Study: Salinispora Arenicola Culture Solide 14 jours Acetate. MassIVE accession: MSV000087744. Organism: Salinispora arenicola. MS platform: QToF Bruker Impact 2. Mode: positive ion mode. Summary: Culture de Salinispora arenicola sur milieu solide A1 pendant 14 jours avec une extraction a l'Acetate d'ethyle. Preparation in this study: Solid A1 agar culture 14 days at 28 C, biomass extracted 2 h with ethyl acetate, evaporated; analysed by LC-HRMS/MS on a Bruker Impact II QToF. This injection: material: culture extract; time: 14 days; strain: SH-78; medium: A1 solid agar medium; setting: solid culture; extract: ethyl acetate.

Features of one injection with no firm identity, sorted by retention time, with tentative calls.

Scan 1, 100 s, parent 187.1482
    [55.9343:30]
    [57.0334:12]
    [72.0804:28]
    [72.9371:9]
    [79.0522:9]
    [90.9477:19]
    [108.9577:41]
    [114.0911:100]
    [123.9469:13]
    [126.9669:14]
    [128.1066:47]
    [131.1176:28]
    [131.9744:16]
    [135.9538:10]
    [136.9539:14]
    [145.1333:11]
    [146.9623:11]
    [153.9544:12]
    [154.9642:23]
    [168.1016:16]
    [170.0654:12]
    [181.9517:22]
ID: Best ion formula, uncertain: C9H19N2O2+. This scan alone may not settle the call. Some main peaks are unassigned, so the spectrum may be mixed.

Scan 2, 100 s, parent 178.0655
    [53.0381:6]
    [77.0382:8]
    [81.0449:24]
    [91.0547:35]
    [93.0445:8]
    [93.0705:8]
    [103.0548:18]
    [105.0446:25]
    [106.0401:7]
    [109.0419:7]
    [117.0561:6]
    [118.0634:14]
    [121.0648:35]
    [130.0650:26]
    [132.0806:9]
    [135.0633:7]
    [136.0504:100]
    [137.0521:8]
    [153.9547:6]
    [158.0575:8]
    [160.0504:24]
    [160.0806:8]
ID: Likely formula C8H7N3O2 ([M+H]+, ion C8H8N3O2+).
Peak formulas, by exact mass: 160.0504 C8H6N3O+; 136.0504 C6H6N3O+; 106.0401 C5H4N3+; 105.0446 C6H5N2+; 93.0445 C5H5N2+; 91.0547 C7H7+; 81.0449 C4H5N2+; 77.0382 C6H5+; 53.0381 C4H5+

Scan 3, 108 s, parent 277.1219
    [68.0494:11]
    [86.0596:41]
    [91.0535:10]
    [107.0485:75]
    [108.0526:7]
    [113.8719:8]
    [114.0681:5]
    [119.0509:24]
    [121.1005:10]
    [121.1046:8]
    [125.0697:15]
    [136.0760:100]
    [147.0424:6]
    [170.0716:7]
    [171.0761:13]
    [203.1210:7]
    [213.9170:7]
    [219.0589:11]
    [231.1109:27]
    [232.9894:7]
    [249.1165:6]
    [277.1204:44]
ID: Best ion formula, uncertain: C14H17N2O4+.
Peak formulas, by exact mass: 171.0761 C7H11N2O3+; 136.0760 C8H10NO+; 121.1005 C9H13+; 107.0485 C7H7O+; 91.0535 C7H7+; 86.0596 C4H8NO+; 68.0494 C4H6N+
Chance of each structure for C14H16N2O4 [M+H]+: cyclo(3-Hydroxy-Pro-Tyr), O=C1NC(Cc2ccc(O)cc2)C(=O)N2CC(O)CC12 (0.12); other (0.88)

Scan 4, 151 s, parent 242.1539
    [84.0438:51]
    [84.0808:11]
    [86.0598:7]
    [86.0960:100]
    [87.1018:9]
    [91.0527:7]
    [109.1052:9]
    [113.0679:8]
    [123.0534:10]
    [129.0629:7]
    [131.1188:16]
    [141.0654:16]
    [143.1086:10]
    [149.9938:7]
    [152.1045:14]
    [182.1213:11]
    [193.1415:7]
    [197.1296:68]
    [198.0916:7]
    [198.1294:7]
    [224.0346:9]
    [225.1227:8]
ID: Best ion formula, uncertain: C16H20NO+.
Peak formulas, by exact mass: 198.0916 C13H12NO+; 86.0960 C5H12N+; 86.0598 C4H8NO+; 84.0808 C5H10N+; 84.0438 C4H6NO+

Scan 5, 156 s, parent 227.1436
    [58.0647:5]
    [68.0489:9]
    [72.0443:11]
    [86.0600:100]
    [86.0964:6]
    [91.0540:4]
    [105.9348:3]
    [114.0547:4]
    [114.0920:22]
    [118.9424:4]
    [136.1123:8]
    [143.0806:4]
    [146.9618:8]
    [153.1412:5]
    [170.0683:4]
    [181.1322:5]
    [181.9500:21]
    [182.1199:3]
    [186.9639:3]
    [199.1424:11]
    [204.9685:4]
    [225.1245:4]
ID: Likely formula C11H18N2O3 ([M+H]+, ion C11H19N2O3+).
Peak formulas, by exact mass: 181.1322 C10H17N2O+; 136.1123 C9H14N+; 114.0920 C6H12NO+; 86.0964 C5H12N+; 86.0600 C4H8NO+; 72.0443 C3H6NO+; 68.0489 C4H6N+; 58.0647 C3H8N+

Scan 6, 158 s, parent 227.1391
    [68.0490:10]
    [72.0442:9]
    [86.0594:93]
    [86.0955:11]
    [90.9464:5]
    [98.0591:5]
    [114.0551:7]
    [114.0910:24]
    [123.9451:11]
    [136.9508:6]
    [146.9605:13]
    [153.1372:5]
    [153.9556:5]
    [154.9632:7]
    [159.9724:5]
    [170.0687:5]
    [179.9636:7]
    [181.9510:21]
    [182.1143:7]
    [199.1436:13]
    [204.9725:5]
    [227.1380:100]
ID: [M+H]+ of C11H18N2O3; probably cyclo(L-Leu-L-4-Hyp), CC(C)CC1NC(=O)C2CC(O)CN2C1=O or a near isomer. Likely class: Carboxylic acids and derivatives.
Peak formulas, by exact mass: 227.1380 C11H19N2O3+ (precursor); 199.1436 C10H19N2O2+; 114.0910 C6H12NO+; 114.0551 C5H8NO2+; 98.0591 C5H8NO+; 86.0955 C5H12N+; 86.0594 C4H8NO+; 72.0442 C3H6NO+; 68.0490 C4H6N+
Chance of each structure for C11H18N2O3 [M+H]+: cyclo(L-Leu-L-4-Hyp), CC(C)CC1NC(=O)C2CC(O)CN2C1=O (0.47); CCC(C)C1NC(=O)C2CC(O)CN2C1=O (0.08); cyclo(2-Hydroxy-Pro-Leu), CC(C)CC1NC(=O)C2(O)CCCN2C1=O (0.07); other (0.38)

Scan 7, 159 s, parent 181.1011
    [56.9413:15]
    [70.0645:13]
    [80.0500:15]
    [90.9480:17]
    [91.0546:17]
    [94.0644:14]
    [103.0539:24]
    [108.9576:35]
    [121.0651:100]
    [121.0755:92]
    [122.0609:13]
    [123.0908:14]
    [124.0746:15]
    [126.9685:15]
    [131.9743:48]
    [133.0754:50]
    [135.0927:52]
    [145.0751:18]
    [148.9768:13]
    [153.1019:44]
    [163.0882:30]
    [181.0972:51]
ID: Best ion formula, uncertain: C9H13N2O2+.
Peak formulas, by exact mass: 181.0972 C9H13N2O2+ (precursor); 153.1019 C8H13N2O+; 145.0751 C9H9N2+; 135.0927 C8H11N2+; 133.0754 C8H9N2+; 124.0746 C7H10NO+; 123.0908 C7H11N2+; 122.0609 C7H8NO+; 121.0755 C7H9N2+; 121.0651 C8H9O+; 103.0539 C8H7+; 94.0644 C6H8N+; 91.0546 C7H7+; 80.0500 C5H6N+; 70.0645 C4H8N+

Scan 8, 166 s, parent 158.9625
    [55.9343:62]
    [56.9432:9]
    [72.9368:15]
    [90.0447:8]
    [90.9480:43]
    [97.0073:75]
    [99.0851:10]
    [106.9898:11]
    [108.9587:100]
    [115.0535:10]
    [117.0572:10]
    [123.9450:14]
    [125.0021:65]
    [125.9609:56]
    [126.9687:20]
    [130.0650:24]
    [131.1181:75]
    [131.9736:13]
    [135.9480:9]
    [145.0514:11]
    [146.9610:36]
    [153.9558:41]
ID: Likely inorganic or metal-containing ion.

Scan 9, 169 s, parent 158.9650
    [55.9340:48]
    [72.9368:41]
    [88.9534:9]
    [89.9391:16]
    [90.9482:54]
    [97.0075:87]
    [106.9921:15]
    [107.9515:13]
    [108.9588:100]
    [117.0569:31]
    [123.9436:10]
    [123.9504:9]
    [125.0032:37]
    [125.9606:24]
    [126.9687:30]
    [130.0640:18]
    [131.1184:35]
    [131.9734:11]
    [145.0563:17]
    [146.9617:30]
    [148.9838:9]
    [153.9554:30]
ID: Likely inorganic or metal-containing ion.

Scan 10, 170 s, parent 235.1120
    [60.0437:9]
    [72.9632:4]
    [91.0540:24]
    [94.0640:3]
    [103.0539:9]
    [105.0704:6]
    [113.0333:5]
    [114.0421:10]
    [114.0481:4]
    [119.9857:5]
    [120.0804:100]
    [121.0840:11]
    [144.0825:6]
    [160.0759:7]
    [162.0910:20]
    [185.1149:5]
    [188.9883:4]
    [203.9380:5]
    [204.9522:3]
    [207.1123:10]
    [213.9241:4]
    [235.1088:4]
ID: Likely formula C12H14N2O3 ([M+H]+, ion C12H15N2O3+). This scan alone may not settle the call.
Peak formulas, by exact mass: 235.1088 C12H15N2O3+ (precursor); 207.1123 C11H15N2O2+; 162.0910 C10H12NO+; 160.0759 C10H10NO+; 120.0804 C8H10N+; 105.0704 C8H9+; 103.0539 C8H7+; 91.0540 C7H7+; 60.0437 C2H6NO+

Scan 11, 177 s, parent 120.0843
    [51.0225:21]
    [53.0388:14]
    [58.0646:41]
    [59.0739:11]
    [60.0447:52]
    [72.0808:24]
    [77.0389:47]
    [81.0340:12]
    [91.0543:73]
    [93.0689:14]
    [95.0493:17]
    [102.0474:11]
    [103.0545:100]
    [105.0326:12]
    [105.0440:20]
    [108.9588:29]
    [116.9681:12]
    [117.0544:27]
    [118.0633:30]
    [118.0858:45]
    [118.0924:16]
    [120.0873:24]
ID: Best ion formula, uncertain: C5H14NS+. The call may need more than this one scan. Some main peaks are unassigned, so the spectrum may be mixed.

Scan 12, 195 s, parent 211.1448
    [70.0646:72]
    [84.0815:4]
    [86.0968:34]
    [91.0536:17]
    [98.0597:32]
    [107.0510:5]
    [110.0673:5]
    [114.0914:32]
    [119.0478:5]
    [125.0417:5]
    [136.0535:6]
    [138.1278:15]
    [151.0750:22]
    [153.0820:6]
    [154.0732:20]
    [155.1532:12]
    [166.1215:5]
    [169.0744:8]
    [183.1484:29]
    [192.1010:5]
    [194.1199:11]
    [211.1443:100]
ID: [M+H]+ of C11H18N2O2; probably Cyclo(proline-leucine), CC(C)CC1NC(=O)C2CCCN2C1=O or a near isomer.
Peak formulas, by exact mass: 211.1443 C11H19N2O2+ (precursor); 183.1484 C10H19N2O+; 166.1215 C10H16NO+; 155.1532 C9H19N2+; 154.0732 C7H10N2O2+•; 151.0750 C9H11O2+; 138.1278 C9H16N+; 114.0914 C6H12NO+; 98.0597 C5H8NO+; 91.0536 C7H7+; 86.0968 C5H12N+; 84.0815 C5H10N+; 70.0646 C4H8N+
Chance of each structure for C11H18N2O2 [M+H]+: Cyclo(proline-leucine), CC(C)CC1NC(=O)C2CCCN2C1=O (0.81); other (0.19)

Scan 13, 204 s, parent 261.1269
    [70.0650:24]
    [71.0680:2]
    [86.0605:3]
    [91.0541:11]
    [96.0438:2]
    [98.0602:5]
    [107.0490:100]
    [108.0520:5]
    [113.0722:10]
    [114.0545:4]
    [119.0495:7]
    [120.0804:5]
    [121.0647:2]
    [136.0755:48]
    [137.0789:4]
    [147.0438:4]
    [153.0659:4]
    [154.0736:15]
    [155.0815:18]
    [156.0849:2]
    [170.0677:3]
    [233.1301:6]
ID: [M+H]+ of C14H16N2O3; probably cyclo(tyrosyl-prolyl), O=C1NC(Cc2ccc(O)cc2)C(=O)N2CCCC12 or a near isomer.
Peak formulas, by exact mass: 233.1301 C13H17N2O2+; 155.0815 C7H11N2O2+; 154.0736 C7H10N2O2+•; 153.0659 C7H9N2O2+; 147.0438 C9H7O2+; 136.0755 C8H10NO+; 120.0804 C8H10N+; 119.0495 C8H7O+; 114.0545 C5H8NO2+; 107.0490 C7H7O+; 98.0602 C5H8NO+; 91.0541 C7H7+; 70.0650 C4H8N+
Chance of each structure for C14H16N2O3 [M+H]+: cyclo(tyrosyl-prolyl), O=C1NC(Cc2ccc(O)cc2)C(=O)N2CCCC12 (0.88); other (0.12)

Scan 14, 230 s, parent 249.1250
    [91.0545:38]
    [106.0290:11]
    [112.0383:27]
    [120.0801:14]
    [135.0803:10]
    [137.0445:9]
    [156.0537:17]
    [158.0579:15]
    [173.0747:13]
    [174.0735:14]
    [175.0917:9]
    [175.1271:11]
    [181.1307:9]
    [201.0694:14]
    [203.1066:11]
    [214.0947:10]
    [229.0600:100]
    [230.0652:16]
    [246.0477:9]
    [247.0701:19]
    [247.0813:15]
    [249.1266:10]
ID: Best ion formula, uncertain: C11H18N2NaO3+. Another ion of the same compound would help confirm this. Some main peaks are unassigned, so the spectrum may be mixed.

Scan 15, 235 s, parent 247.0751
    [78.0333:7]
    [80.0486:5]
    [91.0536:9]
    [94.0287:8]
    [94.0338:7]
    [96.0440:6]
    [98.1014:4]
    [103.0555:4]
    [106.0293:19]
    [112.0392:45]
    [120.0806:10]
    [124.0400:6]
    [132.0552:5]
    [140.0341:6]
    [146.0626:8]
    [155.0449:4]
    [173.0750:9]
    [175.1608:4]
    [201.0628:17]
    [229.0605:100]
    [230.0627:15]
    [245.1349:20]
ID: Likely formula C12H10N2O4 ([M+H]+, ion C12H11N2O4+).
Peak formulas, by exact mass: 229.0605 C12H9N2O3+; 155.0449 C6H7N2O3+; 140.0341 C6H6NO3+; 124.0400 C6H6NO2+; 112.0392 C5H6NO2+; 106.0293 C6H4NO+; 96.0440 C5H6NO+; 94.0287 C5H4NO+; 91.0536 C7H7+; 80.0486 C5H6N+; 78.0333 C5H4N+

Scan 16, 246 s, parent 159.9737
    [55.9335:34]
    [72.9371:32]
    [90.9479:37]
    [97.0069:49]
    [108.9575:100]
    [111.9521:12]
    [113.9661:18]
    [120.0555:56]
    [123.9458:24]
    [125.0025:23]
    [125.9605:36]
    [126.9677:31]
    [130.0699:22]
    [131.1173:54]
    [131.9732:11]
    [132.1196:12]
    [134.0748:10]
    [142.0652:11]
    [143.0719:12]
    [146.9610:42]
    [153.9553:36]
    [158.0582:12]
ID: Likely inorganic or metal-containing ion.

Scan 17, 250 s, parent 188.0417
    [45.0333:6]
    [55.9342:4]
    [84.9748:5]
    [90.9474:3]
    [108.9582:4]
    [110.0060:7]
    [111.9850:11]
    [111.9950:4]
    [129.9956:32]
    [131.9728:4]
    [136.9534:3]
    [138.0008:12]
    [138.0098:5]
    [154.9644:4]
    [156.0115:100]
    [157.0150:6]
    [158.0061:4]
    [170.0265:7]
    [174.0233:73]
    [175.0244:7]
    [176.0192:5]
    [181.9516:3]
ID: Likely formula C7H9NO3S ([M+H]+, ion C7H10NO3S+).
Peak formulas, by exact mass: 170.0265 C7H8NO2S+; 156.0115 C6H6NO2S+; 138.0008 C6H4NOS+; 129.9956 C4H4NO2S+; 111.9850 C4H2NOS+; 110.0060 C5H4NS+; 84.9748 C3HOS+; 45.0333 C2H5O+

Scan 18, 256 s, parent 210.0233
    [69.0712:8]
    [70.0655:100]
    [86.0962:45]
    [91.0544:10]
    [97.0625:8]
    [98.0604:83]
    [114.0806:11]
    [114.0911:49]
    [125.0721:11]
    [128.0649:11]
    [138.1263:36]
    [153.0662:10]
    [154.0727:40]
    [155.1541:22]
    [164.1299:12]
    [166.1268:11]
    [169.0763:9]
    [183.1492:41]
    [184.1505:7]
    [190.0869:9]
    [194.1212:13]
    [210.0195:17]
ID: Best ion formula, uncertain: C7H9NNaO3S+. Another ion of the same compound would help confirm this. Some main peaks are unassigned, so the spectrum may be mixed.

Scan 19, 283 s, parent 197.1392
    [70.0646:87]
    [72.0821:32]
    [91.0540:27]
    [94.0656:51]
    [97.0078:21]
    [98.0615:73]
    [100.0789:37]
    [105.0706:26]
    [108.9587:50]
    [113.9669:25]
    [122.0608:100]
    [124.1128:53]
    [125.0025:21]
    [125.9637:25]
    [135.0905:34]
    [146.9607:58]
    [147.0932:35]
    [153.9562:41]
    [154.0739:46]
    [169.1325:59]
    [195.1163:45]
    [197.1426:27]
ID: Best ion formula, uncertain: C11H18NO2+. What was isolated is the M+1 isotope of that ion.

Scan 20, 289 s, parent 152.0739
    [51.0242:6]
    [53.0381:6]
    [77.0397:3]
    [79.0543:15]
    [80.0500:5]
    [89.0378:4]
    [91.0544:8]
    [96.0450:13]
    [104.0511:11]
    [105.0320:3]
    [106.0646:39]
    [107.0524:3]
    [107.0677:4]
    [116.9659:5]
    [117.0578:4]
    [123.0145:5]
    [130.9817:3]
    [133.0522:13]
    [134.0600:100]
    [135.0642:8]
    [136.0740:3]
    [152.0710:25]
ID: Likely formula C8H9NO2 ([M+H]+, ion C8H10NO2+).
Peak formulas, by exact mass: 152.0710 C8H10NO2+ (precursor); 134.0600 C8H8NO+; 133.0522 C8H7NO+•; 106.0646 C7H8N+; 96.0450 C5H6NO+; 91.0544 C7H7+; 89.0378 C7H5+; 80.0500 C5H6N+; 79.0543 C6H7+; 53.0381 C4H5+

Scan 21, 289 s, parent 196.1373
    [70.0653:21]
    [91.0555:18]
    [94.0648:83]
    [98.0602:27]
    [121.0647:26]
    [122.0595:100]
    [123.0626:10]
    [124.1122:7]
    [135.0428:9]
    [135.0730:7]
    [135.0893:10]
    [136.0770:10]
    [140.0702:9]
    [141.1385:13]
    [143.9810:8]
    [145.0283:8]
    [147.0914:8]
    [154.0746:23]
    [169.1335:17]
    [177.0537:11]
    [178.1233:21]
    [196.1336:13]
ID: Best ion formula, uncertain: C11H18NO2+.
Peak formulas, by exact mass: 196.1336 C11H18NO2+ (precursor); 178.1233 C11H16NO+; 140.0702 C7H10NO2+; 124.1122 C8H14N+; 122.0595 C7H8NO+; 121.0647 C8H9O+; 98.0602 C5H8NO+; 94.0648 C6H8N+; 70.0653 C4H8N+

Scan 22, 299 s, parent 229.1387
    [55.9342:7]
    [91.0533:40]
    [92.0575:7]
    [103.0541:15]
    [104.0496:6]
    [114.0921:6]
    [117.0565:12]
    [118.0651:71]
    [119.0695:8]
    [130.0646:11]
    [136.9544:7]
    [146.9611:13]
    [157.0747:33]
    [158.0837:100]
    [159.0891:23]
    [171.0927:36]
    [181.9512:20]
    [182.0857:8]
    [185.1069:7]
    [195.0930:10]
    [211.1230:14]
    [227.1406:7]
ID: Likely formula C14H16N2O ([M+H]+, ion C14H17N2O+).
Peak formulas, by exact mass: 211.1230 C14H15N2+; 195.0930 C13H11N2+; 185.1069 C12H13N2+; 171.0927 C11H11N2+; 158.0837 C10H10N2+•; 130.0646 C9H8N+; 118.0651 C8H8N+; 117.0565 C8H7N+•; 114.0921 C6H12NO+; 104.0496 C7H6N+; 103.0541 C8H7+; 91.0533 C7H7+
